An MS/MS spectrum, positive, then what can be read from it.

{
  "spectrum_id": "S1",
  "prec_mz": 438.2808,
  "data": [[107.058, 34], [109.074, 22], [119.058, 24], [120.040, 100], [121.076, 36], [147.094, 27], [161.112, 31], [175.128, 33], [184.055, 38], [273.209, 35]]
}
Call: Fragments with one fitting formula: 121.076 C7H9N2+. Eluted at 4.3 min.

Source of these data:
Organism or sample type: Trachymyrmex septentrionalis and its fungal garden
Acquired on: impact HD
Extract: dichloromethane:methanol 2:1
Latitude and longitude as deposited: 39.87 N, 74.53 W
Material: fungus garden
Project: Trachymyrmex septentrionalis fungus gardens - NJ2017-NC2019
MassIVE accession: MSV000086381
